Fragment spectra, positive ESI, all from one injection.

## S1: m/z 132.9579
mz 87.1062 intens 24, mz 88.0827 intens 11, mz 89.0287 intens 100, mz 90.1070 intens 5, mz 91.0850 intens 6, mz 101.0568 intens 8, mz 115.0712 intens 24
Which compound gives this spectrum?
Reads as inorganic or metal-containing ion. This scan alone may not settle the call. Retention time: 6.6 min.

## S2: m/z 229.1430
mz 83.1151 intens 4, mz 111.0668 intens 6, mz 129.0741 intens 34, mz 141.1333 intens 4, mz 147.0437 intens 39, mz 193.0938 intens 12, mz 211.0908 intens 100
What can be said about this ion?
Best ion formula, uncertain: C12H21O4+. This scan alone may not settle the call. Some main peaks are unassigned, so the spectrum may be mixed. Retention time: 6.6 min.

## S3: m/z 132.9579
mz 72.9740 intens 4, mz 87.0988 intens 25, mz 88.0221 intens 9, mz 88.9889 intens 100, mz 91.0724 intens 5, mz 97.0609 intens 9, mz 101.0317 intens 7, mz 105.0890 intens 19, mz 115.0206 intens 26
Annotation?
Reads as inorganic or metal-containing ion. This scan alone may not settle the call. Retention time: 6.6 min.

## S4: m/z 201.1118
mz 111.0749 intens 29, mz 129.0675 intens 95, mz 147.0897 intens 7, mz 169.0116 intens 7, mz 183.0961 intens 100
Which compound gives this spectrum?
Best ion formula, uncertain: C10H17O4+. This scan alone may not settle the call. Some main peaks are unassigned, so the spectrum may be mixed. Retention time: 6.6 min.

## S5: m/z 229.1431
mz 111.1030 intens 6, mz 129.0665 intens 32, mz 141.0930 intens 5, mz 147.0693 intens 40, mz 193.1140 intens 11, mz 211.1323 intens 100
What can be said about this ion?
Likely formula C12H20O4 ([M+H]+, ion C12H21O4+). Retention time: 6.6 min.
Peaks: 211.1323: C12H19O3+ (H2O lost)

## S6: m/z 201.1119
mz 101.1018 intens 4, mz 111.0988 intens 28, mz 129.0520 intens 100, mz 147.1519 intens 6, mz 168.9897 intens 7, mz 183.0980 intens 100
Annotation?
Best ion formula, uncertain: C10H17O4+. This scan alone may not settle the call. Some main peaks are unassigned, so the spectrum may be mixed. Retention time: 6.6 min.

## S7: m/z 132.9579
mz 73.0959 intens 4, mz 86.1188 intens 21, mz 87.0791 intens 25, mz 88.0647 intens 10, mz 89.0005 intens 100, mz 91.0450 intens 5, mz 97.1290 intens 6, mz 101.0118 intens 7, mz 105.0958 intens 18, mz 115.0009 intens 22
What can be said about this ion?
Reads as inorganic or metal-containing ion. This scan alone may not settle the call. Retention time: 6.7 min.

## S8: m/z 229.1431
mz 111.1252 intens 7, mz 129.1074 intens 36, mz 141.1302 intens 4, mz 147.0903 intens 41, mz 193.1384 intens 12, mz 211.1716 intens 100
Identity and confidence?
Best ion formula, uncertain: C12H21O4+. This scan alone may not settle the call. Some main peaks are unassigned, so the spectrum may be mixed. Retention time: 6.7 min.

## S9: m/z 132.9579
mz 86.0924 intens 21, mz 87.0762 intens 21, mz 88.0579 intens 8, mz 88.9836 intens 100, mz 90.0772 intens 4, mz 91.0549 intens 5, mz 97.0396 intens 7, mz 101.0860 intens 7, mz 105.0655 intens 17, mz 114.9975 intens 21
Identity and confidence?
Reads as inorganic or metal-containing ion. This scan alone may not settle the call. Retention time: 6.7 min.

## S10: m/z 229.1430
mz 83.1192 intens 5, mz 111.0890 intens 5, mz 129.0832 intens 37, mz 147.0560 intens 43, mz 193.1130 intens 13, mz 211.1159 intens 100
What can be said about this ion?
Best ion formula, uncertain: C12H21O4+. This scan alone may not settle the call. Some main peaks are unassigned, so the spectrum may be mixed. Retention time: 6.7 min.

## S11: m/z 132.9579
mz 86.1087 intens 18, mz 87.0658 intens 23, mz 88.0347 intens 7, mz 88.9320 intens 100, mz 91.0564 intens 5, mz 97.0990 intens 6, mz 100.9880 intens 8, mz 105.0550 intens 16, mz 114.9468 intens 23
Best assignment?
Reads as inorganic or metal-containing ion. This scan alone may not settle the call. Retention time: 6.7 min.

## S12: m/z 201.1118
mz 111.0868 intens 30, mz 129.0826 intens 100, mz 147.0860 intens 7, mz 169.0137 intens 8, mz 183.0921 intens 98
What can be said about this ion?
Best ion formula, uncertain: C10H17O4+. This scan alone may not settle the call. Some main peaks are unassigned, so the spectrum may be mixed. Retention time: 6.7 min.

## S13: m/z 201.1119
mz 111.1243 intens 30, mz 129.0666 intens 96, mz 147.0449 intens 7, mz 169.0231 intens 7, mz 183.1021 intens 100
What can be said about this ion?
Best ion formula, uncertain: C10H17O4+. This scan alone may not settle the call. Some main peaks are unassigned, so the spectrum may be mixed. Retention time: 6.7 min.

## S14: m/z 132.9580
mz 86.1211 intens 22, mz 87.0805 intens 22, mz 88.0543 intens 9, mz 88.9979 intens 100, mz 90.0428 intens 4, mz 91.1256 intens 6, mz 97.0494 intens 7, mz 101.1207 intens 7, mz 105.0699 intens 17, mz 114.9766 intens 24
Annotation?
Reads as inorganic or metal-containing ion. This scan alone may not settle the call. Retention time: 6.7 min.

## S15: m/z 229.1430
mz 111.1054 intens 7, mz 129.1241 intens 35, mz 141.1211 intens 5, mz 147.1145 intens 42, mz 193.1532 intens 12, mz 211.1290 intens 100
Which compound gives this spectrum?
The ion is C12H21O4+. This scan alone may not settle the call. Retention time: 6.7 min.

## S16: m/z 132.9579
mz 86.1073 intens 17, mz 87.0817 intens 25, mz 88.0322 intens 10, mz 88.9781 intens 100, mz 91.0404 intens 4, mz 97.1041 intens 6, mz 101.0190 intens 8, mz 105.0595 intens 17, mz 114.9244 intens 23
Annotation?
Reads as inorganic or metal-containing ion. This scan alone may not settle the call. Retention time: 6.7 min.

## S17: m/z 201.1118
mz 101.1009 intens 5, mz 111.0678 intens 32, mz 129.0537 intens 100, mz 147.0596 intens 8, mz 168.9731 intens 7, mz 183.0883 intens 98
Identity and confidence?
Best ion formula, uncertain: C10H17O4+. This scan alone may not settle the call. Some main peaks are unassigned, so the spectrum may be mixed. Retention time: 6.7 min.

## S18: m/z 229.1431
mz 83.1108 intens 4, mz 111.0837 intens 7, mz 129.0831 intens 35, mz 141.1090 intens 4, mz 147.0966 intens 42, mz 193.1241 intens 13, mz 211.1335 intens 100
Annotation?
Best ion formula, uncertain: C12H21O4+. Retention time: 6.7 min.
Peaks: 193.1241: C12H17O2+ (2 H2O lost); 211.1335: C12H19O3+ (H2O lost)

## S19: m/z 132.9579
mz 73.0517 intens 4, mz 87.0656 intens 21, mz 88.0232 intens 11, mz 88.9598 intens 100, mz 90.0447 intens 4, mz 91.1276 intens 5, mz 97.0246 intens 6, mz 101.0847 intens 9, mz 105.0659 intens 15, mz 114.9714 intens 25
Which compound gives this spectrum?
Reads as inorganic or metal-containing ion. This scan alone may not settle the call. Retention time: 6.7 min.

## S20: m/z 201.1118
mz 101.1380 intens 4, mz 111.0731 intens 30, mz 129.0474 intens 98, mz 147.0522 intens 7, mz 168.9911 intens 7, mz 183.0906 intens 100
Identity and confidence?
Best ion formula, uncertain: C10H17O4+. This scan alone may not settle the call. Some main peaks are unassigned, so the spectrum may be mixed. Retention time: 6.7 min.

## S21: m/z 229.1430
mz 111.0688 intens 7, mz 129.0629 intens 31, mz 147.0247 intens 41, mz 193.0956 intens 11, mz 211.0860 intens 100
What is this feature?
Best ion formula, uncertain: C12H21O4+. This scan alone may not settle the call. Some main peaks are unassigned, so the spectrum may be mixed. Retention time: 6.8 min.

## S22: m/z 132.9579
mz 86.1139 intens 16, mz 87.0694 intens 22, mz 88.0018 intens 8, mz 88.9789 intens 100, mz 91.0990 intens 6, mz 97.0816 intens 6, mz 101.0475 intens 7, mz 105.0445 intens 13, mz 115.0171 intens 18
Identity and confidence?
Reads as inorganic or metal-containing ion. This scan alone may not settle the call. Retention time: 6.8 min.

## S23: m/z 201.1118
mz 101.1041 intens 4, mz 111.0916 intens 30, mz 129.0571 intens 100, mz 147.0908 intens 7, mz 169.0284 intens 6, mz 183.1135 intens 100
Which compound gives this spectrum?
Best ion formula, uncertain: C10H17O4+. This scan alone may not settle the call. Some main peaks are unassigned, so the spectrum may be mixed. Retention time: 6.8 min.

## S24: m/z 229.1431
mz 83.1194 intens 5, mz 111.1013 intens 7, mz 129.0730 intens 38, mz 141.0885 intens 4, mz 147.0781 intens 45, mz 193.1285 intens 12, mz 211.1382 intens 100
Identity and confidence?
Best ion formula, uncertain: C12H21O4+. This scan alone may not settle the call. Some main peaks are unassigned, so the spectrum may be mixed. Retention time: 6.8 min.

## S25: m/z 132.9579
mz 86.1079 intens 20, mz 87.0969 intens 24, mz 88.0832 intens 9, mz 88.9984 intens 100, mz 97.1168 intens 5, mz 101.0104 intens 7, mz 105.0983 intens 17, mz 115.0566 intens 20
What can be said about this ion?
Reads as inorganic or metal-containing ion. This scan alone may not settle the call. Retention time: 6.8 min.

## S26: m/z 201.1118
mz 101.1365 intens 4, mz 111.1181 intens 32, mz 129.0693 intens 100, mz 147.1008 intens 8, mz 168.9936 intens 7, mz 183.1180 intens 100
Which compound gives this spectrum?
Best ion formula, uncertain: C10H17O4+. This scan alone may not settle the call. Retention time: 6.8 min.
Peaks: 111.1181: C8H15+ (C2H2O4 lost); 129.0693: C10H9+ (H8O4 lost); 147.1008: C7H15O3+ (C3H2O lost)

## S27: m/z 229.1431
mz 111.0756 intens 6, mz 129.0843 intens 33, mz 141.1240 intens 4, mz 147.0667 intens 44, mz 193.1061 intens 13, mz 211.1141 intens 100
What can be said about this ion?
The ion is C12H21O4+. This scan alone may not settle the call. Some main peaks are unassigned, so the spectrum may be mixed. Retention time: 6.8 min.

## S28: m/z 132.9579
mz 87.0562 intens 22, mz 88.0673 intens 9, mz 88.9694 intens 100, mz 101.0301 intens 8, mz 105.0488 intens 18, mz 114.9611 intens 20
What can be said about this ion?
Reads as inorganic or metal-containing ion. This scan alone may not settle the call. Retention time: 6.8 min.

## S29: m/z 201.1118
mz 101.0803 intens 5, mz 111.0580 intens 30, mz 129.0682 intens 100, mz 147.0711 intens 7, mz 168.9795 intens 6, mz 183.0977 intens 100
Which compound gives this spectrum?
Best ion formula, uncertain: C10H17O4+. This scan alone may not settle the call. Some main peaks are unassigned, so the spectrum may be mixed. Retention time: 6.8 min.

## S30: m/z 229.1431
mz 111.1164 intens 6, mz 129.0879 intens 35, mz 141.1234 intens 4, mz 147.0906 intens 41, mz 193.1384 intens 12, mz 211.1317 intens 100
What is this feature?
Likely formula C12H20O4 ([M+H]+, ion C12H21O4+). This scan alone may not settle the call. Retention time: 6.8 min.
Peaks: 111.1164: C8H15+ (C4H6O4 lost); 211.1317: C12H19O3+ (H2O lost)

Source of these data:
Species: Homo sapiens
Mass spectrometer: LTQ Orbitrap Velos (Thermo Scientific)
Material: maternal plasma
Project: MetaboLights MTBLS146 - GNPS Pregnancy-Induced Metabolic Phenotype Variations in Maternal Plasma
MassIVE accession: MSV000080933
